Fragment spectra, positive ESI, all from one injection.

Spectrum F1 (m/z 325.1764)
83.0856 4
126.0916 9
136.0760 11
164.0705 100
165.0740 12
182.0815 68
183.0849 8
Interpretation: Ion formula probably C16H25N2O5+. The call may need more than this one scan. Eluted at 162 s.
Peaks: 83.0856 = C6H11+ | 126.0916 = C7H12NO+ loss of C9H13NO4 | 136.0760 = C8H10NO+ loss of C8H15NO4 | 164.0705 = C9H10NO2+ loss of C7H15NO3 | 182.0815 = C9H12NO3+ loss of C7H13NO2

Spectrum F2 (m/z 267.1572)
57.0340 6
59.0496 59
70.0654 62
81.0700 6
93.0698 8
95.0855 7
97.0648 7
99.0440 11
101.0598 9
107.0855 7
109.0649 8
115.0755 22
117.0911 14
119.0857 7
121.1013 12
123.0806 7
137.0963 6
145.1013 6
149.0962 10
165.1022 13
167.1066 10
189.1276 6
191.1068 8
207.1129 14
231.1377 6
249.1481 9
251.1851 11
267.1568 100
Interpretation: Mass differences fit H2O to 249.1481. By mass alone: 149.0962 C10H13O+, 123.0806 C8H11O+, 117.0911 C6H13O2+, 115.0755 C6H11O2+, 109.0649 C7H9O+, 107.0855 C8H11+, 101.0598 C5H9O2+, 99.0440 C5H7O2+, 97.0648 C6H9O+, 95.0855 C7H11+, 93.0698 C7H9+, 81.0700 C6H9+, 70.0654 C4H8N+, 59.0496 C3H7O+, 57.0340 C3H5O+. No confident formula. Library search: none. Eluted at 162 s.

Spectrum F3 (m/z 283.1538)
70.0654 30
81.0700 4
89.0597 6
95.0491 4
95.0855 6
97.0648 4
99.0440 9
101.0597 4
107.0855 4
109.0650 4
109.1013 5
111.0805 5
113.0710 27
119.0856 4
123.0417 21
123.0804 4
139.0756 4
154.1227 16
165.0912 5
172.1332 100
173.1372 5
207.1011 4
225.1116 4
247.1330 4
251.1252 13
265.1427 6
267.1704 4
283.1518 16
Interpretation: By mass alone: 172.1332 C9H18NO2+, 154.1227 C9H16NO+, 113.0710 C5H9N2O+, 111.0805 C7H11O+, 109.1013 C8H13+, 99.0440 C5H7O2+, 95.0855 C7H11+, 89.0597 C4H9O2+, 70.0654 C4H8N+. No confident formula. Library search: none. Eluted at 163 s.

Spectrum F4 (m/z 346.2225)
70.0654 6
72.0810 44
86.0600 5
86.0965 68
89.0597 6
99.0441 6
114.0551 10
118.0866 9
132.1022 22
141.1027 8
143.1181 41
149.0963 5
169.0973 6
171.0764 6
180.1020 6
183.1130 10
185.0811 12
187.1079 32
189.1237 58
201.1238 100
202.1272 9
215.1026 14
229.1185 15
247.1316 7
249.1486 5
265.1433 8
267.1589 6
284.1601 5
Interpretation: Ion formula probably C17H32NO6+. A better scan would help confirm this. Some main peaks are unassigned, so the spectrum may be mixed. Eluted at 137 s.

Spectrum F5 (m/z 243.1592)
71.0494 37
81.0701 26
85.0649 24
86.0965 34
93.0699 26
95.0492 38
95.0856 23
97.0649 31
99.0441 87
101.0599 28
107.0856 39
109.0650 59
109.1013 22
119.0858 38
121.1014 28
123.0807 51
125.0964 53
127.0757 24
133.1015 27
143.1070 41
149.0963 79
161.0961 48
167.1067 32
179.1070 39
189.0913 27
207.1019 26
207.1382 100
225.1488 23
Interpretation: Mass differences fit H2O to 225.1488, 2 H2O to 207.1382. By mass alone: 143.1070 C8H15O2+, 127.0757 C7H11O2+, 125.0964 C8H13O+, 123.0807 C8H11O+, 121.1014 C9H13+, 109.1013 C8H13+, 109.0650 C7H9O+, 107.0856 C8H11+, 101.0599 C5H9O2+, 99.0441 C5H7O2+, 97.0649 C6H9O+, 95.0856 C7H11+, 95.0492 C6H7O+, 93.0699 C7H9+, 86.0965 C5H12N+, 85.0649 C5H9O+, 81.0701 C6H9+, 71.0494 C4H7O+. No confident formula. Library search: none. Eluted at 151 s.

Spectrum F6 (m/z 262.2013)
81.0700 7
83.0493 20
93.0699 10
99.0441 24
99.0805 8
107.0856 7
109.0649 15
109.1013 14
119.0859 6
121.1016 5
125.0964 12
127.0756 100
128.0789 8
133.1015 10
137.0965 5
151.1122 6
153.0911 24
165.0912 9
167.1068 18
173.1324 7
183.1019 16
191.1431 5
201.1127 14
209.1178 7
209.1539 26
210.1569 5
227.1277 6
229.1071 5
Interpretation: Ion C13H28NO4+, likely [M+NH4]+ of C13H24O4; structure open. Eluted at 153 s.
Peaks: 81.0700 = C6H9+ loss of C7H19NO4 | 83.0493 = C5H7O+ loss of C8H21NO3 | 93.0699 = C7H9+ loss of C6H19NO4 | 99.0441 = C5H7O2+ loss of C8H21NO2 | 99.0805 = C6H11O+ loss of C7H17NO3 | 107.0856 = C8H11+ loss of C5H17NO4 | 109.0649 = C7H9O+ loss of C6H19NO3 | 109.1013 = C8H13+ loss of C5H15NO4 | 119.0859 = C9H11+ loss of C4H17NO4 | 121.1016 = C9H13+ loss of C4H15NO4 | 125.0964 = C8H13O+ loss of C5H15NO3 | 127.0756 = C7H11O2+ loss of C6H17NO2 | 133.1015 = C10H13+ loss of C3H15NO4 | 137.0965 = C9H13O+ loss of C4H15NO3 | 151.1122 = C10H15O+ loss of C3H13NO3 | 167.1068 = C10H15O2+ loss of C3H13NO2 | 173.1324 = C13H17+ loss of H11NO4 | 191.1431 = C13H19O+ loss of H9NO3 | 209.1539 = C13H21O2+ loss of 2 H2O + NH3

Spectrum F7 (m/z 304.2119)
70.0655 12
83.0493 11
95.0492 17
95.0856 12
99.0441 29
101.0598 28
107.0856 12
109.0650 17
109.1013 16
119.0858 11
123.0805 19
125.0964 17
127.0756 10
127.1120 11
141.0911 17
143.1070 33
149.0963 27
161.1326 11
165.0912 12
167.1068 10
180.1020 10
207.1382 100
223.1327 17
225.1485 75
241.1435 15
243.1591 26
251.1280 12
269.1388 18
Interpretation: Ion formula probably C15H30NO5+. Eluted at 152 s.
Peaks: 83.0493 = C5H7O+ | 95.0492 = C6H7O+ | 95.0856 = C7H11+ | 99.0441 = C5H7O2+ | 101.0598 = C5H9O2+ | 107.0856 = C8H11+ loss of C7H19NO5 | 109.0650 = C7H9O+ loss of C8H21NO4 | 109.1013 = C8H13+ loss of C7H17NO5 | 119.0858 = C9H11+ loss of C6H19NO5 | 123.0805 = C8H11O+ loss of C7H19NO4 | 125.0964 = C8H13O+ loss of C7H17NO4 | 127.0756 = C7H11O2+ loss of C8H19NO3 | 127.1120 = C8H15O+ loss of C7H15NO4 | 141.0911 = C8H13O2+ loss of C7H17NO3 | 143.1070 = C8H15O2+ loss of C7H15NO3 | 149.0963 = C10H13O+ loss of C5H17NO4 | 161.1326 = C12H17+ loss of C3H13NO5 | 165.0912 = C10H13O2+ loss of C5H17NO3 | 167.1068 = C10H15O2+ loss of C5H15NO3 | 207.1382 = C13H19O2+ loss of C2H11NO3 | 223.1327 = C13H19O3+ loss of C2H11NO2 | 225.1485 = C13H21O3+ loss of C2H9NO2 | 241.1435 = C13H21O4+ loss of C2H9NO | 243.1591 = C13H23O4+ loss of C2H7NO

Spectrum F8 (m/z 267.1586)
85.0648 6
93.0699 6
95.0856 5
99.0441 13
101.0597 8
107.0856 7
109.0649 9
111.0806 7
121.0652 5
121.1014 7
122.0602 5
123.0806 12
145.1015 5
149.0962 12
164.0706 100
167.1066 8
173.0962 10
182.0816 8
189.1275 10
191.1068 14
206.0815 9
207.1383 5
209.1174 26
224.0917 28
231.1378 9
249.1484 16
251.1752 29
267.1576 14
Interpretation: Composition C15H23O4+; not identified further. A better scan would help confirm this. Some main peaks are unassigned, so the spectrum may be mixed. Eluted at 141 s.

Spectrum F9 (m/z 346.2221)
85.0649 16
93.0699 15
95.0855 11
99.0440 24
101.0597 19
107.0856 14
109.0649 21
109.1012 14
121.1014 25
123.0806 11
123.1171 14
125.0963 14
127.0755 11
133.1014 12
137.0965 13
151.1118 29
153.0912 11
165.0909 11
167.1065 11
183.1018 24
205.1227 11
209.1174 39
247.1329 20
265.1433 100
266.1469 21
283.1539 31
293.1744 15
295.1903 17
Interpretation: Ion C17H32NO6+, likely [M+NH4]+ of C17H28O6; structure open. Eluted at 165 s.
Peaks: 85.0649 = C5H9O+ | 93.0699 = C7H9+ | 95.0855 = C7H11+ | 99.0440 = C5H7O2+ | 101.0597 = C5H9O2+ | 107.0856 = C8H11+ | 109.0649 = C7H9O+ | 109.1012 = C8H13+ | 121.1014 = C9H13+ | 123.0806 = C8H11O+ | 123.1171 = C9H15+ | 125.0963 = C8H13O+ | 127.0755 = C7H11O2+ | 133.1014 = C10H13+ | 137.0965 = C9H13O+ | 151.1118 = C10H15O+ loss of C7H17NO5 | 153.0912 = C9H13O2+ loss of C8H19NO4 | 165.0909 = C10H13O2+ loss of C7H19NO4 | 167.1065 = C10H15O2+ loss of C7H17NO4 | 183.1018 = C10H15O3+ loss of C7H17NO3 | 247.1329 = C15H19O3+ loss of C2H13NO3 | 265.1433 = C15H21O4+ loss of C2H11NO2 | 283.1539 = C15H23O5+ loss of C2H9NO | 293.1744 = C17H25O4+ loss of 2 H2O + NH3

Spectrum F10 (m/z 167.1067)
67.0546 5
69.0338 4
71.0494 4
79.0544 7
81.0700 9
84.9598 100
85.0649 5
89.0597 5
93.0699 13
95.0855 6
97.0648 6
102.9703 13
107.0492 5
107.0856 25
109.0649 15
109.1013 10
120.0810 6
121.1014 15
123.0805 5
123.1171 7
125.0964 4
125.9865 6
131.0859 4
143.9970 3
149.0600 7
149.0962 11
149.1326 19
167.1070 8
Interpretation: Ion C10H15O2+, likely [M+H]+ of C10H14O2; structure open. Eluted at 171 s.

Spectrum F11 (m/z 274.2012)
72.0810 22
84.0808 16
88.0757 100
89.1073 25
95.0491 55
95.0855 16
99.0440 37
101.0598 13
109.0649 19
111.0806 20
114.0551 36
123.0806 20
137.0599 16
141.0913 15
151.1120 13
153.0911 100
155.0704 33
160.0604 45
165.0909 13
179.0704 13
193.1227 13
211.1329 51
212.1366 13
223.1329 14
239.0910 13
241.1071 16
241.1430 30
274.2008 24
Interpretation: Ion formula probably C14H28NO4+. A better scan would help confirm this. Eluted at 135 s.
Peaks: 72.0810 = C4H10N+ | 84.0808 = C5H10N+ loss of C9H18O4 | 88.0757 = C4H10NO+ loss of C10H18O3 | 95.0491 = C6H7O+ loss of C8H21NO3 | 95.0855 = C7H11+ loss of C7H17NO4 | 99.0440 = C5H7O2+ loss of C9H21NO2 | 101.0598 = C5H9O2+ loss of C9H19NO2 | 109.0649 = C7H9O+ loss of C7H19NO3 | 111.0806 = C7H11O+ loss of C7H17NO3 | 114.0551 = C5H8NO2+ loss of C9H20O2 | 123.0806 = C8H11O+ loss of C6H17NO3 | 137.0599 = C8H9O2+ loss of C6H19NO2 | 141.0913 = C8H13O2+ loss of C6H15NO2 | 160.0604 = C6H10NO4+ loss of C8H18 | 193.1227 = C12H17O2+ loss of C2H11NO2 | 211.1329 = C12H19O3+ loss of C2H9NO | 274.2008 = C14H28NO4+ (precursor)

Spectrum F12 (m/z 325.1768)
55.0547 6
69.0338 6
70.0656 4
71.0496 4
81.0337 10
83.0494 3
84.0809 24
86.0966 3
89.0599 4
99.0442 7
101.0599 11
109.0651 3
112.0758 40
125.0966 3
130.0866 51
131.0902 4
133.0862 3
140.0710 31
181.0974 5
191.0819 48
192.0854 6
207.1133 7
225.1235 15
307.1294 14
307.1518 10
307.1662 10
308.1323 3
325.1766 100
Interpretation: Ion formula probably C16H25N2O5+. Eluted at 144 s.
Peaks: 55.0547 = C4H7+ | 69.0338 = C4H5O+ | 70.0656 = C4H8N+ | 71.0496 = C4H7O+ | 81.0337 = C5H5O+ | 83.0494 = C5H7O+ | 84.0809 = C5H10N+ | 86.0966 = C5H12N+ | 89.0599 = C4H9O2+ | 99.0442 = C5H7O2+ | 101.0599 = C5H9O2+ | 109.0651 = C7H9O+ | 112.0758 = C6H10NO+ | 125.0966 = C8H13O+ | 130.0866 = C6H12NO2+ loss of C10H13NO3 | 133.0862 = C6H13O3+ loss of C10H12N2O2 | 140.0710 = C7H10NO2+ loss of C9H15NO3 | 181.0974 = C9H13N2O2+ loss of C7H12O3 | 191.0819 = C10H11N2O2+ loss of C6H14O3 | 207.1133 = C11H15N2O2+ loss of C5H10O3 | 225.1235 = C11H17N2O3+ loss of C5H8O2 | 307.1662 = C16H23N2O4+ loss of H2O | 325.1766 = C16H25N2O5+ (precursor)

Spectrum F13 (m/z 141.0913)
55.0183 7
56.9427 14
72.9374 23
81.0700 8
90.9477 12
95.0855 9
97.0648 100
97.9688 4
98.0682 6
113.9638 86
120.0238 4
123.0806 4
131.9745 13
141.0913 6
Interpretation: Composition C8H13O2+; not identified further. Some main peaks are unassigned, so the spectrum may be mixed. Eluted at 133 s.

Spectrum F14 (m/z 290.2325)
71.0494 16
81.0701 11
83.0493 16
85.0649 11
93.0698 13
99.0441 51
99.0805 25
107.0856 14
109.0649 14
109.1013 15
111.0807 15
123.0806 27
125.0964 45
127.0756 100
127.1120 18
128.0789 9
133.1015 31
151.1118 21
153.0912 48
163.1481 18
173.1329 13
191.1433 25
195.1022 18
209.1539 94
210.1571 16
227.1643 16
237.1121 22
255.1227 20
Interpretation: Ion formula probably C15H32NO4+. Eluted at 156 s.
Peaks: 71.0494 = C4H7O+ | 81.0701 = C6H9+ | 83.0493 = C5H7O+ | 85.0649 = C5H9O+ | 93.0698 = C7H9+ loss of C8H23NO4 | 99.0441 = C5H7O2+ loss of C10H25NO2 | 99.0805 = C6H11O+ loss of C9H21NO3 | 107.0856 = C8H11+ loss of C7H21NO4 | 109.0649 = C7H9O+ loss of C8H23NO3 | 109.1013 = C8H13+ loss of C7H19NO4 | 111.0807 = C7H11O+ loss of C8H21NO3 | 123.0806 = C8H11O+ loss of C7H21NO3 | 125.0964 = C8H13O+ loss of C7H19NO3 | 127.0756 = C7H11O2+ loss of C8H21NO2 | 127.1120 = C8H15O+ loss of C7H17NO3 | 133.1015 = C10H13+ loss of C5H19NO4 | 151.1118 = C10H15O+ loss of C5H17NO3 | 153.0912 = C9H13O2+ loss of C6H19NO2 | 163.1481 = C12H19+ loss of C3H13NO4 | 173.1329 = C13H17+ loss of C2H15NO4 | 191.1433 = C13H19O+ loss of C2H13NO3 | 209.1539 = C13H21O2+ loss of C2H11NO2 | 227.1643 = C13H23O3+ loss of C2H9NO

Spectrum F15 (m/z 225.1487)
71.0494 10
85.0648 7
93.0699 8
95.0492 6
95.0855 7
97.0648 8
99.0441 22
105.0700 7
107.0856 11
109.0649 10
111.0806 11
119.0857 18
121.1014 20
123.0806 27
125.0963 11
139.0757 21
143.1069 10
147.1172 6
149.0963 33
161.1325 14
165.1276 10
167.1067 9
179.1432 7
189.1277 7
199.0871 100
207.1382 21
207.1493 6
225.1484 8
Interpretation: Composition C13H21O3+; not identified further. Eluted at 147 s.
Peaks: 71.0494 = C4H7O+ loss of C9H14O2 | 85.0648 = C5H9O+ loss of C8H12O2 | 93.0699 = C7H9+ loss of C6H12O3 | 95.0492 = C6H7O+ loss of C7H14O2 | 95.0855 = C7H11+ loss of C6H10O3 | 97.0648 = C6H9O+ loss of C7H12O2 | 99.0441 = C5H7O2+ loss of C8H14O | 105.0700 = C8H9+ loss of C5H12O3 | 107.0856 = C8H11+ loss of C5H10O3 | 109.0649 = C7H9O+ loss of C6H12O2 | 111.0806 = C7H11O+ loss of C6H10O2 | 119.0857 = C9H11+ loss of C4H10O3 | 121.1014 = C9H13+ loss of C4H8O3 | 123.0806 = C8H11O+ loss of C5H10O2 | 125.0963 = C8H13O+ loss of C5H8O2 | 139.0757 = C8H11O2+ loss of C5H10O | 143.1069 = C8H15O2+ loss of C5H6O | 147.1172 = C11H15+ loss of C2H6O3 | 149.0963 = C10H13O+ loss of C3H8O2 | 161.1325 = C12H17+ loss of CH2O2 + H2O | 165.1276 = C11H17O+ loss of C2H4O2 | 167.1067 = C10H15O2+ loss of C3H6O | 179.1432 = C12H19O+ loss of CH2O2 | 189.1277 = C13H17O+ loss of 2 H2O | 207.1382 = C13H19O2+ loss of H2O | 225.1484 = C13H21O3+ (precursor)

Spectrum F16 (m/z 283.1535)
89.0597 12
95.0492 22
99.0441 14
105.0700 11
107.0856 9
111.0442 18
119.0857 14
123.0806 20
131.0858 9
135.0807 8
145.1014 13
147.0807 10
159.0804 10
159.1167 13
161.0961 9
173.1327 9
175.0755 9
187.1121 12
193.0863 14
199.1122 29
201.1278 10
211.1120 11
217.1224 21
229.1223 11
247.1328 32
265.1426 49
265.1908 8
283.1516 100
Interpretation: Mass differences fit H2O to 265.1426, 2 H2O to 247.1328, 3 H2O to 229.1223. By mass alone: 173.1327 C13H17+, 159.1167 C12H15+, 145.1014 C11H13+, 135.0807 C9H11O+, 131.0858 C10H11+, 123.0806 C8H11O+, 119.0857 C9H11+, 111.0442 C6H7O2+, 107.0856 C8H11+, 105.0700 C8H9+, 99.0441 C5H7O2+, 95.0492 C6H7O+, 89.0597 C4H9O2+. No confident formula. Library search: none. Eluted at 149 s.

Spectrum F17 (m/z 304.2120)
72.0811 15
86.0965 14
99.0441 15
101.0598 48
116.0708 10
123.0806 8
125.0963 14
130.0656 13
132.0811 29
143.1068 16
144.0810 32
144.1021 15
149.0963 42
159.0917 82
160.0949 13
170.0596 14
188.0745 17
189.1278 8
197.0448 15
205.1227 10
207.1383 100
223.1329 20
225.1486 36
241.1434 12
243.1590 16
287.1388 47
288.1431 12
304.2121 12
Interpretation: Ion formula probably C15H30NO5+. A better scan would help confirm this. Eluted at 141 s.
Peaks: 99.0441 = C5H7O2+ | 101.0598 = C5H9O2+ | 123.0806 = C8H11O+ loss of C7H19NO4 | 125.0963 = C8H13O+ loss of C7H17NO4 | 143.1068 = C8H15O2+ loss of C7H15NO3 | 149.0963 = C10H13O+ loss of C5H17NO4 | 189.1278 = C13H17O+ loss of C2H13NO4 | 205.1227 = C13H17O2+ loss of C2H13NO3 | 207.1383 = C13H19O2+ loss of C2H11NO3 | 223.1329 = C13H19O3+ loss of C2H11NO2 | 225.1486 = C13H21O3+ loss of C2H9NO2 | 241.1434 = C13H21O4+ loss of C2H9NO | 243.1590 = C13H23O4+ loss of C2H7NO | 304.2121 = C15H30NO5+ (precursor)

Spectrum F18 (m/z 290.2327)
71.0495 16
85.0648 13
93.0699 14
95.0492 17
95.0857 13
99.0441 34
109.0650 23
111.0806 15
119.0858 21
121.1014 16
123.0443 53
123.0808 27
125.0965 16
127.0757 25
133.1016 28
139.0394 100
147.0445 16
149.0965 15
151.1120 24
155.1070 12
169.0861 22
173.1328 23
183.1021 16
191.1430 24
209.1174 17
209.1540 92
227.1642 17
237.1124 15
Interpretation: Ion formula probably C15H32NO4+. A better scan would help confirm this. Eluted at 145 s.
Peaks: 71.0495 = C4H7O+ | 85.0648 = C5H9O+ | 93.0699 = C7H9+ loss of C8H23NO4 | 95.0492 = C6H7O+ loss of C9H25NO3 | 95.0857 = C7H11+ loss of C8H21NO4 | 99.0441 = C5H7O2+ loss of C10H25NO2 | 109.0650 = C7H9O+ loss of C8H23NO3 | 111.0806 = C7H11O+ loss of C8H21NO3 | 119.0858 = C9H11+ loss of C6H21NO4 | 121.1014 = C9H13+ loss of C6H19NO4 | 123.0443 = C7H7O2+ loss of C8H25NO2 | 123.0808 = C8H11O+ loss of C7H21NO3 | 125.0965 = C8H13O+ loss of C7H19NO3 | 127.0757 = C7H11O2+ loss of C8H21NO2 | 133.1016 = C10H13+ loss of C5H19NO4 | 149.0965 = C10H13O+ loss of C5H19NO3 | 151.1120 = C10H15O+ loss of C5H17NO3 | 155.1070 = C9H15O2+ loss of C6H17NO2 | 173.1328 = C13H17+ loss of C2H15NO4 | 191.1430 = C13H19O+ loss of C2H13NO3 | 209.1540 = C13H21O2+ loss of C2H11NO2 | 227.1642 = C13H23O3+ loss of C2H9NO

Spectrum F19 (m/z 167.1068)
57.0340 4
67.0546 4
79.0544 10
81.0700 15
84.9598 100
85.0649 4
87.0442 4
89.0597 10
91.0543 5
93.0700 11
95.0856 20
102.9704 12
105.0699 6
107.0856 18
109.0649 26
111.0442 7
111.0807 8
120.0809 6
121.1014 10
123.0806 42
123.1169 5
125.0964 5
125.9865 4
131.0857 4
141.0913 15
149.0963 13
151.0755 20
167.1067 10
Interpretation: Ion C10H15O2+, likely [M+H]+ of C10H14O2; structure open. Eluted at 145 s.
Peaks: 67.0546 = C5H7+ loss of C5H8O2 | 79.0544 = C6H7+ loss of C4H8O2 | 81.0700 = C6H9+ loss of C4H6O2 | 91.0543 = C7H7+ loss of C3H8O2 | 93.0700 = C7H9+ loss of C3H6O2 | 95.0856 = C7H11+ loss of C3H4O2 | 105.0699 = C8H9+ loss of C2H6O2 | 107.0856 = C8H11+ loss of C2H4O2 | 109.0649 = C7H9O+ loss of C3H6O | 111.0442 = C6H7O2+ loss of C4H8 | 111.0807 = C7H11O+ loss of C3H4O | 121.1014 = C9H13+ loss of CH2O2 | 123.0806 = C8H11O+ loss of C2H4O | 123.1169 = C9H15+ loss of CO2 | 125.0964 = C8H13O+ loss of C2H2O | 131.0857 = C10H11+ loss of 2 H2O | 141.0913 = C8H13O2+ loss of C2H2 | 149.0963 = C10H13O+ loss of H2O | 151.0755 = C9H11O2+ loss of CH4 | 167.1067 = C10H15O2+ (precursor)

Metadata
Species: Homo sapiens
MS platform: Q Exactive
Study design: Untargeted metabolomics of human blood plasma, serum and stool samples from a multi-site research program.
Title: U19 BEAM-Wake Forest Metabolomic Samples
Keywords: Serum, Plasma, Fecal
MassIVE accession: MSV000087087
